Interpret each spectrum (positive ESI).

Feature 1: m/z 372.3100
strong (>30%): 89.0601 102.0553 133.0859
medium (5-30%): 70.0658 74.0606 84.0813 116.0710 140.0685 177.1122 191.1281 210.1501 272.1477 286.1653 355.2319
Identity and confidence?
Tentative composition C21H42NO4+. Observed at 3.4 min.

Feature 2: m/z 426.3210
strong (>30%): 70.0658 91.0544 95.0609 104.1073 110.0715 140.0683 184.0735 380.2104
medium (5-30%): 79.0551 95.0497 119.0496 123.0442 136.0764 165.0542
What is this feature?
Fragments with one fitting formula: 104.1073 C5H14NO+, 95.0609 C5H7N2+, 91.0544 C7H7+, 79.0551 C6H7+, 70.0658 C4H8N+. Commonly read as 104.1073 (choline), 91.0544 (benzyl or tropylium), 70.0658 (proline immonium), though other structures fit. Observed at 3.4 min.

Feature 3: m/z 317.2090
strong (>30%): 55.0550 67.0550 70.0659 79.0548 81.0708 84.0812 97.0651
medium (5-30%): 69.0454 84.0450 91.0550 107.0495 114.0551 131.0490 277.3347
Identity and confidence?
Fragments with one fitting formula: 114.0551 C5H8NO2+, 84.0812 C5H10N+, 84.0450 C4H6NO+, 81.0708 C6H9+, 79.0548 C6H7+, 70.0659 C4H8N+, 67.0550 C5H7+, 55.0550 C4H7+. Commonly read as 84.0812 (lysine or pipecolate immonium), 84.0450 (glutamate or glutamine fragment), 70.0659 (proline immonium), though other structures fit. Observed at 3.5 min.

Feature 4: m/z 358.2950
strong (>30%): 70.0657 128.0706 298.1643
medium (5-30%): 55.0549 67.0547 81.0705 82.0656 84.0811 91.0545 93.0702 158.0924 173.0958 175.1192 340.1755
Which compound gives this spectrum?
Tentative composition C20H40NO4+. A better scan would help confirm this. Observed at 3.4 min.

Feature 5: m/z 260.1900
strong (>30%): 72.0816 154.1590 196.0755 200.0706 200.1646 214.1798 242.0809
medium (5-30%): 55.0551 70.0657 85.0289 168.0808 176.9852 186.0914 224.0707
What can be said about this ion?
Fragments with one fitting formula: 154.1590 C10H20N+, 72.0816 C4H10N+, 70.0657 C4H8N+, 55.0551 C4H7+. Observed at 3.3 min.

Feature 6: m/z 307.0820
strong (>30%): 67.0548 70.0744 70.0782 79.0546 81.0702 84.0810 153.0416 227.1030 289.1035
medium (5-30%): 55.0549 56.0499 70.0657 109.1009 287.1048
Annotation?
Fragments with one fitting formula: 84.0810 C5H10N+, 81.0702 C6H9+, 79.0546 C6H7+, 70.0657 C4H8N+, 67.0548 C5H7+, 56.0499 C3H6N+, 55.0549 C4H7+. Commonly read as 84.0810 (lysine or pipecolate immonium), 70.0657 (proline immonium), though other structures fit. Observed at 3.4 min.

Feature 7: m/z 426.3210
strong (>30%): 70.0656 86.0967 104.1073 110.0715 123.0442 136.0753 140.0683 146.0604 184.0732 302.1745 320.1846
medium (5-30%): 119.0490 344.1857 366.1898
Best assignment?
Fragments with one fitting formula: 104.1073 C5H14NO+, 86.0967 C5H12N+, 70.0656 C4H8N+. Commonly read as 104.1073 (choline), 70.0656 (proline immonium), though other structures fit. Observed at 3.3 min.

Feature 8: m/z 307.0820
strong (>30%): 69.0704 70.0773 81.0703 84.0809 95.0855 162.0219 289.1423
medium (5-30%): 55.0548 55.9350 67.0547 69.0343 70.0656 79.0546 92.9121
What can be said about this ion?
Fragments with one fitting formula: 84.0809 C5H10N+, 81.0703 C6H9+, 79.0546 C6H7+, 70.0656 C4H8N+, 69.0704 C5H9+, 67.0547 C5H7+, 55.0548 C4H7+. Commonly read as 84.0809 (lysine or pipecolate immonium), 70.0656 (proline immonium), though other structures fit. Formula candidates: C16H11N4O3+, score 0.29. Observed at 3.5 min.

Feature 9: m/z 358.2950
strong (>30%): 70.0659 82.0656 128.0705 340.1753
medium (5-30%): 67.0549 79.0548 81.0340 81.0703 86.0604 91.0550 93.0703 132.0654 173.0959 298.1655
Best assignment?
Tentative composition C20H40NO4+. A better scan would help confirm this. Observed at 3.5 min.

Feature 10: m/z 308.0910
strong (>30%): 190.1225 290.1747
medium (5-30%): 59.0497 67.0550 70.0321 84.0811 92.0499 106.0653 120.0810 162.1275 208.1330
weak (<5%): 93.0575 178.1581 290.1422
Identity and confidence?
Tentative composition C17H11N5Na+. A better scan would help confirm this. Observed at 3.4 min.

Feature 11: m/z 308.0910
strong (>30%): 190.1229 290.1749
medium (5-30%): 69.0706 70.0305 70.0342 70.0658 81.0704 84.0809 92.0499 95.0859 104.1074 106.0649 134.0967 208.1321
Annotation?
Tentative composition C17H11N5Na+. A better scan would help confirm this. Observed at 3.4 min.

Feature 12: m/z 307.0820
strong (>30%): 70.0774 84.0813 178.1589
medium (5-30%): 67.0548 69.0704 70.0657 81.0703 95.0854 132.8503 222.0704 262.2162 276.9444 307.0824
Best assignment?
Fragments with one fitting formula: 84.0813 C5H10N+, 81.0703 C6H9+, 70.0657 C4H8N+, 69.0704 C5H9+, 67.0548 C5H7+. Commonly read as 84.0813 (lysine or pipecolate immonium), 70.0657 (proline immonium), though other structures fit. Observed at 3.4 min.

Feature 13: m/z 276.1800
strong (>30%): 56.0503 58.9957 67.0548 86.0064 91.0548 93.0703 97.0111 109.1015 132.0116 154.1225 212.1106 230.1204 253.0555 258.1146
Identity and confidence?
Composition C13H26NO5+; not identified further. A better scan would help confirm this. Observed at 3.4 min.

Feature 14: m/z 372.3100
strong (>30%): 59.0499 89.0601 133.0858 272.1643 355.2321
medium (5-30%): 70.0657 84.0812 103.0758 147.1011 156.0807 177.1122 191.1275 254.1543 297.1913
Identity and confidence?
Tentative composition C21H42NO4+. Observed at 3.3 min.

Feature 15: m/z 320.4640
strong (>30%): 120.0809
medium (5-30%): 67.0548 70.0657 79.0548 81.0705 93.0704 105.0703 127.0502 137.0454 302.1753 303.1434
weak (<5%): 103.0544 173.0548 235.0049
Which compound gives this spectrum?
Fragments with one fitting formula: 120.0809 C8H10N+, 105.0703 C8H9+, 93.0704 C7H9+, 81.0705 C6H9+, 79.0548 C6H7+, 70.0657 C4H8N+, 67.0548 C5H7+. Commonly read as 120.0809 (phenylalanine immonium), 70.0657 (proline immonium), though other structures fit. Observed at 3.5 min.

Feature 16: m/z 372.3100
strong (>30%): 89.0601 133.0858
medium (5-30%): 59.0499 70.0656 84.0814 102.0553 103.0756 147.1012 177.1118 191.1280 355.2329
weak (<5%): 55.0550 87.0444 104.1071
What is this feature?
Tentative composition C21H42NO4+. Observed at 3.4 min.

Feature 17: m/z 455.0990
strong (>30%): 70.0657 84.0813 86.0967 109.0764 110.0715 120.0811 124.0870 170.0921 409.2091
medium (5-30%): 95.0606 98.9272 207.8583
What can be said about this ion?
Fragments with one fitting formula: 120.0811 C8H10N+, 109.0764 C6H9N2+, 95.0606 C5H7N2+, 86.0967 C5H12N+, 84.0813 C5H10N+, 70.0657 C4H8N+. Commonly read as 120.0811 (phenylalanine immonium), 86.0967 (leucine or isoleucine immonium), 84.0813 (lysine or pipecolate immonium), though other structures fit. Observed at 3.5 min.

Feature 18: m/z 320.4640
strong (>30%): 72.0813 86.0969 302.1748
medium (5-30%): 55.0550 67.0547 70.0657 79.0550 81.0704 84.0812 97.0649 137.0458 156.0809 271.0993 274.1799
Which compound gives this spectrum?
Fragments with one fitting formula: 86.0969 C5H12N+, 84.0812 C5H10N+, 81.0704 C6H9+, 79.0550 C6H7+, 72.0813 C4H10N+, 70.0657 C4H8N+, 67.0547 C5H7+, 55.0550 C4H7+. Commonly read as 86.0969 (leucine or isoleucine immonium), though other structures fit. Observed at 3.3 min.

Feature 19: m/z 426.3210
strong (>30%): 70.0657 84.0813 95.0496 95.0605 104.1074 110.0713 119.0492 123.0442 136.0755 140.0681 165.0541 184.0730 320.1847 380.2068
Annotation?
Fragments with one fitting formula: 104.1074 C5H14NO+, 95.0605 C5H7N2+, 84.0813 C5H10N+, 70.0657 C4H8N+. Commonly read as 104.1074 (choline), 84.0813 (lysine or pipecolate immonium), 70.0657 (proline immonium), though other structures fit. Observed at 3.4 min.

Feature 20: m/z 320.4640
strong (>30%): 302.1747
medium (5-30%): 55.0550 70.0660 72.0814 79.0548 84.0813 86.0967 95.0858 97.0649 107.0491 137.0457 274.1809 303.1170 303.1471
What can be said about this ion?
Fragments with one fitting formula: 95.0858 C7H11+, 86.0967 C5H12N+, 84.0813 C5H10N+, 79.0548 C6H7+, 72.0814 C4H10N+, 70.0660 C4H8N+, 55.0550 C4H7+. Observed at 3.4 min.

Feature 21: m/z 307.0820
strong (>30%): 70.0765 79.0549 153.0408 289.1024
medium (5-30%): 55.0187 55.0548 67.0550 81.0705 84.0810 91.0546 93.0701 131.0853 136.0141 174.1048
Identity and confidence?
Tentative composition C16H11N4O3+. The call may need more than this one scan. Observed at 3.4 min.

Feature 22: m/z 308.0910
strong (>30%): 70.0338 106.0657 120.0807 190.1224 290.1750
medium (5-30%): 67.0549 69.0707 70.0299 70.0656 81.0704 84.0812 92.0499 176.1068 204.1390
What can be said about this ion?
Tentative composition C17H11N5Na+. A better scan would help confirm this. Observed at 3.5 min.

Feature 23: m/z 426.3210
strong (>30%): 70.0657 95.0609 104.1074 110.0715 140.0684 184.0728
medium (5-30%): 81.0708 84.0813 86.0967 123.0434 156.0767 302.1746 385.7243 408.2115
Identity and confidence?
Fragments with one fitting formula: 104.1074 C5H14NO+, 95.0609 C5H7N2+, 86.0967 C5H12N+, 84.0813 C5H10N+, 81.0708 C6H9+, 70.0657 C4H8N+. Commonly read as 104.1074 (choline), 84.0813 (lysine or pipecolate immonium), 70.0657 (proline immonium), though other structures fit. Observed at 3.4 min.

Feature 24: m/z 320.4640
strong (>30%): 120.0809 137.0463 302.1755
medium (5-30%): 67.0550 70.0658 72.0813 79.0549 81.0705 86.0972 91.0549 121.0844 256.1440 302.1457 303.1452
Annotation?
Fragments with one fitting formula: 120.0809 C8H10N+, 91.0549 C7H7+, 86.0972 C5H12N+, 81.0705 C6H9+, 79.0549 C6H7+, 72.0813 C4H10N+, 70.0658 C4H8N+, 67.0550 C5H7+. Commonly read as 120.0809 (phenylalanine immonium), though other structures fit. Observed at 3.4 min.

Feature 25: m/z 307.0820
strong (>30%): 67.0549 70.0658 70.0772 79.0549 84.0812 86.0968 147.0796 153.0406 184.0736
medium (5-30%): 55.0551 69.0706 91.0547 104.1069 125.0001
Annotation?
Fragments with one fitting formula: 104.1069 C5H14NO+, 91.0547 C7H7+, 86.0968 C5H12N+, 84.0812 C5H10N+, 79.0549 C6H7+, 70.0658 C4H8N+, 69.0706 C5H9+, 67.0549 C5H7+. Commonly read as 104.1069 (choline), 91.0547 (benzyl or tropylium), 84.0812 (lysine or pipecolate immonium), though other structures fit. Observed at 3.3 min.

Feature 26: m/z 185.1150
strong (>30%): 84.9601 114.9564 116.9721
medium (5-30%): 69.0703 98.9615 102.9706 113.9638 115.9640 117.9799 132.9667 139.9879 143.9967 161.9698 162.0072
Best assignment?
Likely inorganic or metal-containing ion. A better scan would help confirm this. Observed at 3.5 min.

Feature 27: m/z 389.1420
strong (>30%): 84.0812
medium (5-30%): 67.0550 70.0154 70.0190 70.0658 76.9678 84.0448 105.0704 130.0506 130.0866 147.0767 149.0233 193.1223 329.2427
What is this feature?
Fragments with one fitting formula: 130.0506 C5H8NO3+, 105.0704 C8H9+, 84.0812 C5H10N+, 84.0448 C4H6NO+, 70.0658 C4H8N+, 67.0550 C5H7+. Commonly read as 84.0812 (lysine or pipecolate immonium), 70.0658 (proline immonium), though other structures fit. Observed at 3.3 min.

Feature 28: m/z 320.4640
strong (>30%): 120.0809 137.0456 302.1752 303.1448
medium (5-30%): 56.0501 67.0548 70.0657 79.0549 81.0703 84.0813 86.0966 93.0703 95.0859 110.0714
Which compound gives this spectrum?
Fragments with one fitting formula: 120.0809 C8H10N+, 95.0859 C7H11+, 93.0703 C7H9+, 86.0966 C5H12N+, 84.0813 C5H10N+, 81.0703 C6H9+, 79.0549 C6H7+, 56.0501 C3H6N+. Commonly read as 120.0809 (phenylalanine immonium), 84.0813 (lysine or pipecolate immonium), though other structures fit. Observed at 3.5 min.

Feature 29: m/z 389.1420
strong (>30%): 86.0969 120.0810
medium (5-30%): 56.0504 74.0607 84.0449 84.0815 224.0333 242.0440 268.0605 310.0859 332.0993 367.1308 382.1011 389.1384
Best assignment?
Fragments with one fitting formula: 120.0810 C8H10N+, 86.0969 C5H12N+, 84.0815 C5H10N+, 84.0449 C4H6NO+, 74.0607 C3H8NO+, 56.0504 C3H6N+. Commonly read as 120.0810 (phenylalanine immonium), 86.0969 (leucine or isoleucine immonium), though other structures fit. Observed at 3.5 min.

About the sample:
Organism: Papio
MS platform: Q Exactive
Preparation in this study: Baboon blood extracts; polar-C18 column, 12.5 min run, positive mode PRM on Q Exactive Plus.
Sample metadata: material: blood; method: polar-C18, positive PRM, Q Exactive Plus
Study: Massive UTEP BB Pos PRM 04192019
